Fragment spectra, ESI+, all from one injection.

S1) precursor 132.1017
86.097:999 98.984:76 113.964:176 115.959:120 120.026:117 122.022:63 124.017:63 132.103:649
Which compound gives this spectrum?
C6H14NO2+; most likely C6H13NO2 as [M+H]+. No structure assigned. This scan alone may not settle the call. (p = 0.92). Elutes at 6.0 min.
Chance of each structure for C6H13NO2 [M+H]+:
- Isoleucine, CCC(C)C(N)C(=O)O: 16%
- Leucine, CC(C)CC(N)C(=O)O: 4%
- none of these: 80%
Peak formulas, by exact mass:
- 86.097 C5H12N+ (CH2O2 lost)
- 132.103 precursor

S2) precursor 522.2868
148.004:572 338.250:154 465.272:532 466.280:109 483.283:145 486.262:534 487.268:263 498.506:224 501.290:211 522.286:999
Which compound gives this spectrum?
Tentatively Taurodeoxycholic acid, CC(CCC(=O)NCCS(=O)(=O)O)C1CCC2C3CCC4CC(O)CCC4(C)C3CC(O)C12C (C26H45NO6S, [M+Na]+). Elutes at 5.9 min.

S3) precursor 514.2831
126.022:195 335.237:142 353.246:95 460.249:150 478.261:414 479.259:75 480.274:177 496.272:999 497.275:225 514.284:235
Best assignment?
C26H44NO7S+; most likely C26H43NO7S as [M+H]+. No structure assigned. Class: Steroids and steroid derivatives. (p = 0.85). Elutes at 5.5 min.
Chance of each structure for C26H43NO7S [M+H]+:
- CC(CCC(=O)NCCS(=O)(=O)O)C1CCC2C3C(=O)C(O)C4CC(O)CCC4(C)C3CCC12C (in silico): 11%
- 7-oxo-taurodeoxycholate, CC(CCC(=O)NCCS(=O)(=O)O)C1CCC2C3C(=O)CC4CC(O)CCC4(C)C3CC(O)C12C: 9%
- none of these: 80%
Peak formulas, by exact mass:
- 126.022 C2H8NO3S+
- 353.246 C24H33O2+
- 460.249 C26H38NO4S+ (3 H2O lost)
- 478.261 C26H40NO5S+ (2 H2O lost)
- 496.272 C26H42NO6S+ (H2O lost)
- 514.284 precursor

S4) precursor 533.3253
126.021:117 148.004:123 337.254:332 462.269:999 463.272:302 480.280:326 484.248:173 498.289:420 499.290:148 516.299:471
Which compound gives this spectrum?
Ion formula C26H49N2O7S+; adduct and structure open. (p = 1.00). Elutes at 5.9 min.
Peak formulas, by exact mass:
- 126.021 C2H8NO3S+
- 480.280 C26H42NO5S+ (2 H2O + NH3 lost)
- 498.289 C26H44NO6S+ (H2O + NH3 lost)
- 516.299 C26H46NO7S+ (NH3 lost)

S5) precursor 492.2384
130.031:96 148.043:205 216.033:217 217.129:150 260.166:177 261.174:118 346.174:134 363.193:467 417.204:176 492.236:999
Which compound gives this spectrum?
C21H38N3O8S+; most likely C21H37N3O8S as [M+H]+. No structure assigned. Class: Carboxylic acids and derivatives. This scan alone may not settle the call. (p = 0.82). Elutes at 6.1 min.
Peak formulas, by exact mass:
- 130.031 C5H8NOS+
- 148.043 C5H10NO2S+
- 216.033 C8H10NO4S+
- 260.166 C13H26NO2S+
- 346.174 C18H24N3O4+
- 363.193 C16H31N2O5S+
- 417.204 C19H33N2O6S+ (C2H5NO2 lost)
- 492.236 precursor

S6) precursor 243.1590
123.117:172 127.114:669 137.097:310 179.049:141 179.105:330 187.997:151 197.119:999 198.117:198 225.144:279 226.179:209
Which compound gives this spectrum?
Tentative composition C13H23O4+. Some main peaks are unassigned, so the spectrum may be mixed. Elutes at 6.0 min.

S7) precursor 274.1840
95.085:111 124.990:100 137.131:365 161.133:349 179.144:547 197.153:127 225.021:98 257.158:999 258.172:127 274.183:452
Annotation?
Losses from the precursor: NH3 to 257.158. Formula: undetermined. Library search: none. Elutes at 6.2 min.

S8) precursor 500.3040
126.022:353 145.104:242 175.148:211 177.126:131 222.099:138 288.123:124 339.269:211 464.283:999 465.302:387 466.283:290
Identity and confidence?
Tentatively Taurochenodeoxycholic acid, CC(CCC(=O)NCCS(=O)(=O)O)C1CCC2C3C(O)CC4CC(O)CCC4(C)C3CCC12C or a related isomer (C26H45NO6S, [M+H]+). (p = 0.58). Elutes at 5.7 min.
Peak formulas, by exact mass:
- 126.022 C2H8NO3S+
- 145.104 C8H17S+
- 175.148 C13H19+
- 177.126 C12H17O+
- 464.283 C26H42NO4S+ (2 H2O lost)

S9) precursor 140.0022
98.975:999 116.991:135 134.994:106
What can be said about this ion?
Reads as inorganic or metal-containing ion. (p = 0.80). Elutes at 5.5 min.

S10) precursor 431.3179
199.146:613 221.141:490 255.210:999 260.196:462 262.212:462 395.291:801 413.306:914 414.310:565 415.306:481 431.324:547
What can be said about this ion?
Tentative composition C27H43O4+. This scan alone may not settle the call. Elutes at 5.9 min.

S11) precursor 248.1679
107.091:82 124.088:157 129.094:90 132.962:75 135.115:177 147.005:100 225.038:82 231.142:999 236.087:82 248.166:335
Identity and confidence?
Tentative composition C12H26NO2S+. This scan alone may not settle the call. (p = 0.79). Elutes at 5.7 min.
Peak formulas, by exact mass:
- 231.142 C12H23O2S+ (NH3 lost)
- 248.166 precursor

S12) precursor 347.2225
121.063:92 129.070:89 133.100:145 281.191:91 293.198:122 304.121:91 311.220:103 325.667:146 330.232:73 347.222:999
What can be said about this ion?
Tentative composition C21H31O4+. Elutes at 6.0 min.

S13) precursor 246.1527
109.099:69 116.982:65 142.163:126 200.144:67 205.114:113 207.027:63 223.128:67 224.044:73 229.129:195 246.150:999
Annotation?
Tentative composition C12H24NO2S+. This scan alone may not settle the call. Elutes at 6.1 min.

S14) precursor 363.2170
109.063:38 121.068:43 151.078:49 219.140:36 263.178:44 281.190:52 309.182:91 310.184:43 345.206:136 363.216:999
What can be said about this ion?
C21H31O5+; most likely C21H30O5 as [M+H]+. No structure assigned. Elutes at 5.7 min.

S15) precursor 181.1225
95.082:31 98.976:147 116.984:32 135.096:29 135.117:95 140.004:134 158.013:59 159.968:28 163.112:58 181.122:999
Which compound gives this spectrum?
C11H17O2+; most likely C11H16O2 as [M+H]+. No structure assigned. Elutes at 6.1 min.

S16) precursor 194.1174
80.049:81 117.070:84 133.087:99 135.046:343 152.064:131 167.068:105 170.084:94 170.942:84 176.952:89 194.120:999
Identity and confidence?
Formula: undetermined. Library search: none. Elutes at 6.2 min.

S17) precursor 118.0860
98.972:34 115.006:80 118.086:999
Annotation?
Ion formula C5H12NO2+; adduct and structure open. This scan alone may not settle the call. Elutes at 5.2 min.

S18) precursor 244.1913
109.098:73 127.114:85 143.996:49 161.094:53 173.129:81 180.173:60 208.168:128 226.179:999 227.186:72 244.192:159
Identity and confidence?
C13H26NO3+; most likely C13H25NO3 as [M+H]+. No structure assigned. (p = 0.83). Elutes at 6.0 min.
Peak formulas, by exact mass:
- 180.173 C12H22N+ (CH2O2 + H2O lost)
- 208.168 C13H22NO+ (2 H2O lost)
- 226.179 C13H24NO2+ (H2O lost)
- 244.192 precursor

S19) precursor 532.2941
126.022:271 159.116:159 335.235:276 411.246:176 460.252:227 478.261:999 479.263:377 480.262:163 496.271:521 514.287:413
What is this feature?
Tentatively CC(CC(O)C(=O)NCCS(=O)(=O)O)C1CCC2C3C(O)CC4CC(O)CCC4(C)C3CC(O)C12C or a related isomer (C26H45NO8S, [M+H]+). (p = 0.50). Elutes at 5.5 min.
Chance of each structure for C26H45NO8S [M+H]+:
- CC(CC(O)C(=O)NCCS(=O)(=O)O)C1CCC2C3C(O)CC4CC(O)CCC4(C)C3CC(O)C12C: 31%
- CC(CC(O)C(=O)NCCS(=O)(=O)O)C1CC(O)C2C3C(O)CC4CC(O)CCC4(C)C3CCC12C: 3%
- none of these: 66%
Peak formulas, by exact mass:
- 126.022 C2H8NO3S+
- 159.116 C12H15+
- 335.235 C24H31O+
- 460.252 C26H38NO4S+ (H8O4 lost)
- 478.261 C26H40NO5S+ (3 H2O lost)
- 480.262 C22H42NO8S+ (C4H4 lost)
- 496.271 C26H42NO6S+ (2 H2O lost)

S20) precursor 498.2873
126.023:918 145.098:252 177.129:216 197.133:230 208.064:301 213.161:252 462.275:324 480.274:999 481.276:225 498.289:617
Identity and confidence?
Ion formula C26H44NO6S+; adduct and structure open. May be an in-source fragment. Elutes at 5.5 min.

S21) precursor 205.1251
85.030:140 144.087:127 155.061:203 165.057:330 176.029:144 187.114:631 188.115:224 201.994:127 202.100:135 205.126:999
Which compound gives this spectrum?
Tentative composition C10H21O2S+. This scan alone may not settle the call. Elutes at 5.6 min.

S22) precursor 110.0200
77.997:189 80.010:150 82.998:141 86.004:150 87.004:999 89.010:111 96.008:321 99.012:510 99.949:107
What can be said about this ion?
Losses from the precursor: CH2O to 80.010. Formula: undetermined. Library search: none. Elutes at 5.1 min.

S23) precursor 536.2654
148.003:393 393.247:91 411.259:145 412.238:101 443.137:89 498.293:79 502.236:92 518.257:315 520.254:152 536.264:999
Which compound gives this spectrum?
Tentative composition C26H43NNaO7S+. (p = 0.58). Elutes at 5.6 min.
Peak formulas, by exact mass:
- 412.238 C24H37NaO2S+•
- 536.264 precursor

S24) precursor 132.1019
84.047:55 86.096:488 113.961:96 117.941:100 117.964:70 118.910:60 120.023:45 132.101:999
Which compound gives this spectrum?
Tentatively Leucine, CC(C)CC(N)C(=O)O or a related isomer (C6H13NO2, [M+H]+). This scan alone may not settle the call. (p = 0.55). Elutes at 5.3 min.
Chance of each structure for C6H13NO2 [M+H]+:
- Leucine, CC(C)CC(N)C(=O)O: 55%
- Isoleucine, CCC(C)C(N)C(=O)O: 6%
- none of these: 39%
Peak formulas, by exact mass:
- 86.096 C5H12N+ (CH2O2 lost)
- 132.101 precursor

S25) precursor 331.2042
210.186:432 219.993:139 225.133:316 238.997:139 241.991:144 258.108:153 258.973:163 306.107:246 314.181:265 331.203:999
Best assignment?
Ion formula C16H31N2O3S+; adduct and structure open. This scan alone may not settle the call. Elutes at 5.3 min.

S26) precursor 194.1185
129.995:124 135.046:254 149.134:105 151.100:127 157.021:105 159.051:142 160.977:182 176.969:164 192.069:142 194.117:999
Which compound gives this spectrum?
Tentative composition C11H16NO2+. This scan alone may not settle the call. Elutes at 5.6 min.

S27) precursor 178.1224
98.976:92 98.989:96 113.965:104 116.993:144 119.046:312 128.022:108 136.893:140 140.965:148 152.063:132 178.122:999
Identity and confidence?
Ion formula C11H16NO+; adduct and structure open. This scan alone may not settle the call. Some main peaks are unassigned, so the spectrum may be mixed. Elutes at 6.2 min.

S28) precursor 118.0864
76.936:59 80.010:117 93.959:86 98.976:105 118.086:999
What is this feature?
Ion formula C5H12NO2+; adduct and structure open. Elutes at 5.8 min.

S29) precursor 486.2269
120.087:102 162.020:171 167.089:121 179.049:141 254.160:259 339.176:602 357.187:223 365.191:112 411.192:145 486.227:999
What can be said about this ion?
Losses from the precursor: C2H5NO2 to 411.192. Formula: undetermined. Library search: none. Elutes at 5.7 min.

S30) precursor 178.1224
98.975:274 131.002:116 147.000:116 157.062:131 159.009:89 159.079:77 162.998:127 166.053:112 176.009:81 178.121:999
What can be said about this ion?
Tentative composition C11H16NO+. Elutes at 5.3 min.

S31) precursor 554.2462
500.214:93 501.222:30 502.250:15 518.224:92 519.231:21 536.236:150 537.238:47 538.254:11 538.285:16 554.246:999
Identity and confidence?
Losses from the precursor: H2O to 536.236, 2 H2O to 518.224, 3 H2O to 500.214. Formula: undetermined. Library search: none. Elutes at 5.9 min.

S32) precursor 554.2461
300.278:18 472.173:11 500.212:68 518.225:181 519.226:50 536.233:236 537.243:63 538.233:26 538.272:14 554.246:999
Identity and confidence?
Losses from the precursor: H2O to 536.233, 2 H2O to 518.225, 3 H2O to 500.212. Formula: undetermined. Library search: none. Elutes at 5.4 min.

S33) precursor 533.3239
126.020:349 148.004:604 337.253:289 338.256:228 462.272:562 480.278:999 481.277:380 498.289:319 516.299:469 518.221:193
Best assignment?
Tentatively taurohyocholic acid, CC(CCC(=O)NCCS(=O)(=O)O)C1CCC2C3C(O)C(O)C4CC(O)CCC4(C)C3CCC12C or a related isomer (C26H45NO7S, [M+NH4]+). (p = 0.55). Elutes at 5.3 min.
Chance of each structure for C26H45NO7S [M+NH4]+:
- taurohyocholic acid, CC(CCC(=O)NCCS(=O)(=O)O)C1CCC2C3C(O)C(O)C4CC(O)CCC4(C)C3CCC12C: 14%
- none of these: 86%
Peak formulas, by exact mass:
- 338.256 C19H34N2O3+•
- 480.278 C26H42NO5S+ (2 H2O + NH3 lost)
- 498.289 C26H44NO6S+ (H2O + NH3 lost)
- 516.299 C26H46NO7S+ (NH3 lost)

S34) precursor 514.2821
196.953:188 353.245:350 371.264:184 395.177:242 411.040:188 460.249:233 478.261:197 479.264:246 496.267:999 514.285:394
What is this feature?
Tentative composition C26H44NO7S+. Elutes at 5.2 min.

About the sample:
Organism: Mus musculus
Acquired on: maXis
Health: autism spectrum disorder model
Project: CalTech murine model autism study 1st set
